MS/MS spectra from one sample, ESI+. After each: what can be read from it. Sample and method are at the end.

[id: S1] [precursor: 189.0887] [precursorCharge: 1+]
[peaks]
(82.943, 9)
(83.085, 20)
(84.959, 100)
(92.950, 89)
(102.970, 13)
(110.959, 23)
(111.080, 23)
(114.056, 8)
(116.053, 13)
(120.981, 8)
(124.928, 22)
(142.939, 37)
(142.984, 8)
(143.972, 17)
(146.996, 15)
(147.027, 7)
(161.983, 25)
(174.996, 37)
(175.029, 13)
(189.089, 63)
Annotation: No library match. Formula: undetermined. Observed at 8.0 min.

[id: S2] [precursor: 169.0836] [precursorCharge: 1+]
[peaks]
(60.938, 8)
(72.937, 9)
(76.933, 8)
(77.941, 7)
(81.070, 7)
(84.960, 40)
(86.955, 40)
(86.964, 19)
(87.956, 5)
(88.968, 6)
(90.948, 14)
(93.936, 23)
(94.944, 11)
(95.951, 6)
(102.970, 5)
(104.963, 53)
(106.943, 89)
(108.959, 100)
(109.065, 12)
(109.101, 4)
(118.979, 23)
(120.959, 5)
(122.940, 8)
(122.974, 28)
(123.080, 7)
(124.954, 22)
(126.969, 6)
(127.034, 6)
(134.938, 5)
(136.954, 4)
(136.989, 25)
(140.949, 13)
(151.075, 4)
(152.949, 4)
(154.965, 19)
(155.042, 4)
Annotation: Likely inorganic or metal-containing ion. Observed at 8.0 min.

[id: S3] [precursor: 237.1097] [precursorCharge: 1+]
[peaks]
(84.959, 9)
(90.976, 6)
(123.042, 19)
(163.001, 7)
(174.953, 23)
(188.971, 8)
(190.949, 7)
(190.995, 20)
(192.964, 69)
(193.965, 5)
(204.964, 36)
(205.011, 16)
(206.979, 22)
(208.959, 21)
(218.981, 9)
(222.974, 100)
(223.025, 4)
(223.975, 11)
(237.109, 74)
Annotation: Likely inorganic or metal-containing ion. Observed at 8.0 min.

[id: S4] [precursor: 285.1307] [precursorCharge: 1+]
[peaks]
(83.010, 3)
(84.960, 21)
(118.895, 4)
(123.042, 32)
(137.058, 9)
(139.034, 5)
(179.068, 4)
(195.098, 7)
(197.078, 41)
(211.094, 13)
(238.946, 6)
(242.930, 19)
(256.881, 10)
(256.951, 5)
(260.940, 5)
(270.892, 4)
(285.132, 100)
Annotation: Ion C12H22NaO6+, likely [M+Na]+ of C12H22O6; structure open. Observed at 8.0 min.
Peaks:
285.132: C12H22NaO6+ precursor
211.094: C9H16NaO4+ (loss of C3H6O2)
197.078: C8H14NaO4+ (loss of C4H8O2)
195.098: C9H16NaO3+ (loss of C3H6O3)
179.068: C8H12NaO3+
137.058: C6H10NaO2+
123.042: C5H8NaO2+
83.010: C2H4NaO2+

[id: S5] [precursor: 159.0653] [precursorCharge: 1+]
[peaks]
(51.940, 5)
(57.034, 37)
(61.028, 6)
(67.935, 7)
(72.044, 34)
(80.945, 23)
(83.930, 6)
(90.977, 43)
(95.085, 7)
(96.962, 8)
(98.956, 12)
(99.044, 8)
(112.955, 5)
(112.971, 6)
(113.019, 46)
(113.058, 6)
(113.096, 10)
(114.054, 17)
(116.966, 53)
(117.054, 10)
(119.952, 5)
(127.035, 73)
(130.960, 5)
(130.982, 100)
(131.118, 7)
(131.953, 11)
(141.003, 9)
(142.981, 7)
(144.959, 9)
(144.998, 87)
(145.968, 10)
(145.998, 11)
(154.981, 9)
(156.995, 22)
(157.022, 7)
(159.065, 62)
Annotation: Ion formula probably C7H11O4+. May be an in-source fragment. Observed at 8.0 min.

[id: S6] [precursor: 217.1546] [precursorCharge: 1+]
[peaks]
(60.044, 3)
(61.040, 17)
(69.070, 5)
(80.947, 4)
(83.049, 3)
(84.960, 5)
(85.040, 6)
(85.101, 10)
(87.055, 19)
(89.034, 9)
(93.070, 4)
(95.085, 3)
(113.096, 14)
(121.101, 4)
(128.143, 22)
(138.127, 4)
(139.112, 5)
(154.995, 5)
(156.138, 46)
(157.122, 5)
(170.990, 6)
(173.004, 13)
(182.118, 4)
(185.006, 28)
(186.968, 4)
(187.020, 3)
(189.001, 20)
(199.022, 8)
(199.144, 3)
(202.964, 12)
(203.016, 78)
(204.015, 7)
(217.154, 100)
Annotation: Ion formula probably C10H21N2O3+. Observed at 8.0 min.

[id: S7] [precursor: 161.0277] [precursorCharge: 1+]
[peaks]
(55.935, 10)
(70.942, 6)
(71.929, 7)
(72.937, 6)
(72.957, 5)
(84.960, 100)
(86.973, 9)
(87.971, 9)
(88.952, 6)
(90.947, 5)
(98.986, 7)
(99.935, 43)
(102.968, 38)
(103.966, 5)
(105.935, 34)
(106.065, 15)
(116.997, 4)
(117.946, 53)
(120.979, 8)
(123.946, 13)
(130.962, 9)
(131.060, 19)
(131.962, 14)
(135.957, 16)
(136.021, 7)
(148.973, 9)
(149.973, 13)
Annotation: Likely inorganic or metal-containing ion. Observed at 8.0 min.

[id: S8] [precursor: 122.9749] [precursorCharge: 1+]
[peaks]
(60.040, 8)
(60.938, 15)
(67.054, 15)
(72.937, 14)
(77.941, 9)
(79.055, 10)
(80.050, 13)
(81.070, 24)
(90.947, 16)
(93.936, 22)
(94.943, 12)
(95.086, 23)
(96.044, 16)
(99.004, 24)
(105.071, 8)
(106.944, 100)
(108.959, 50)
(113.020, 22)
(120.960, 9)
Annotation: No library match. Formula: undetermined. Mass differences fit C2H4 to 94.943. Observed at 8.0 min.

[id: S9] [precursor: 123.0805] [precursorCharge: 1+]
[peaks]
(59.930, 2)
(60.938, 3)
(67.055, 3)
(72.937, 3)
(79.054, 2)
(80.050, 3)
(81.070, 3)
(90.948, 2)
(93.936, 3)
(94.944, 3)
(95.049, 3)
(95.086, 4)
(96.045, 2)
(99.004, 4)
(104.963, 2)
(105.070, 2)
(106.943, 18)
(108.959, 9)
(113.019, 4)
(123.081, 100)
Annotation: Ion C8H11O+, likely [M+H]+ of C8H10O; structure open. Observed at 8.0 min.

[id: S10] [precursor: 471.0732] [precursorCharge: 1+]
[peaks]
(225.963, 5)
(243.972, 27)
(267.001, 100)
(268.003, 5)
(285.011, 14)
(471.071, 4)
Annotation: Likely siloxane background ion. Observed at 8.1 min.

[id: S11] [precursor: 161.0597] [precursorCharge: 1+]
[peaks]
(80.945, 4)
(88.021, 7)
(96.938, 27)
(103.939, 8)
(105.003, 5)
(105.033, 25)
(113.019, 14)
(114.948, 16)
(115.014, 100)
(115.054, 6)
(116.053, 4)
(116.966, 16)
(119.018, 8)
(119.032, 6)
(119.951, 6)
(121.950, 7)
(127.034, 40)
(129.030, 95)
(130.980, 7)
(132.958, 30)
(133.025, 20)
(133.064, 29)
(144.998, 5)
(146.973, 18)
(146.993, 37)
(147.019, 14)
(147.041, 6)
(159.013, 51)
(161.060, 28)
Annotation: Ion formula probably C10H9O2+. Some main peaks are unassigned, so the spectrum may be mixed. Observed at 8.1 min.

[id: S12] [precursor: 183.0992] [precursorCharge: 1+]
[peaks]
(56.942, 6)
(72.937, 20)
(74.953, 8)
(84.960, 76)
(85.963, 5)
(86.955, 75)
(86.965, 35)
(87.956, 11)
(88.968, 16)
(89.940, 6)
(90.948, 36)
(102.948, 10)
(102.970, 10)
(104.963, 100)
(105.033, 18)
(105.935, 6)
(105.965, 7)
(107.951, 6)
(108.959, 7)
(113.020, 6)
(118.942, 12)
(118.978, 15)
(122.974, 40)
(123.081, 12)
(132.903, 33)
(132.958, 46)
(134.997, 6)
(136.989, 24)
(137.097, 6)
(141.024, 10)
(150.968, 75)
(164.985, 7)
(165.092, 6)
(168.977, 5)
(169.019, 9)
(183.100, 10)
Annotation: Likely inorganic or metal-containing ion. Observed at 8.1 min.

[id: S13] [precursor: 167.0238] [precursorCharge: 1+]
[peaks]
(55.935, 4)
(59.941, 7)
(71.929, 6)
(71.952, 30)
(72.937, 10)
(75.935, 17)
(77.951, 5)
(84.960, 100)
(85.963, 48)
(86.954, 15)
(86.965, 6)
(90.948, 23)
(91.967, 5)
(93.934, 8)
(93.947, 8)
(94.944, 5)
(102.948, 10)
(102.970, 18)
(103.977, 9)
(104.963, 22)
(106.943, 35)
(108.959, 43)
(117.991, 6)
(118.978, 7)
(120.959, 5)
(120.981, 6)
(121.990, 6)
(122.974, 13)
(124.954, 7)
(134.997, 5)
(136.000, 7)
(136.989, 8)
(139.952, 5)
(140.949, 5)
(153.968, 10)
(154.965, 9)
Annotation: Likely inorganic or metal-containing ion. Observed at 8.1 min.

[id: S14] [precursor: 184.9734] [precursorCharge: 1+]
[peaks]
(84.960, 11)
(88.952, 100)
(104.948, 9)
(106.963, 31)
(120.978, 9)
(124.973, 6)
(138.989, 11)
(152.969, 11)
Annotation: Likely inorganic or metal-containing ion. Observed at 8.1 min.

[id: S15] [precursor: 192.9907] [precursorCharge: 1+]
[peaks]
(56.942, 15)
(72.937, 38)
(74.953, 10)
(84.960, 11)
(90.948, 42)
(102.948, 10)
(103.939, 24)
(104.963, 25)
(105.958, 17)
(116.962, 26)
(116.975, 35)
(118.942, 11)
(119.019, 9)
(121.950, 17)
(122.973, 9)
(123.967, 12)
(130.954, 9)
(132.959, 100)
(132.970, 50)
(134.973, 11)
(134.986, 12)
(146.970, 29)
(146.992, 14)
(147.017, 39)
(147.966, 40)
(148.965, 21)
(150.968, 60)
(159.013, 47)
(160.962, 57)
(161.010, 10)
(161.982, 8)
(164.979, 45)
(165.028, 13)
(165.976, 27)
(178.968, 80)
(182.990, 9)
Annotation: Likely inorganic or metal-containing ion. Observed at 8.1 min.

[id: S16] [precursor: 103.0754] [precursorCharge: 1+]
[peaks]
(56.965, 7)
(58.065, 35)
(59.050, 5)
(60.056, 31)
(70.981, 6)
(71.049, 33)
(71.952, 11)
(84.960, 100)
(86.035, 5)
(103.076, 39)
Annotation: Ion C5H11O2+, likely [M+H]+ of C5H10O2; structure open. Some main peaks are unassigned, so the spectrum may be mixed. Observed at 8.1 min.

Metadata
Source: Mus musculus
MS platform: Q Exactive HF
Material: pancreatic islets
Title: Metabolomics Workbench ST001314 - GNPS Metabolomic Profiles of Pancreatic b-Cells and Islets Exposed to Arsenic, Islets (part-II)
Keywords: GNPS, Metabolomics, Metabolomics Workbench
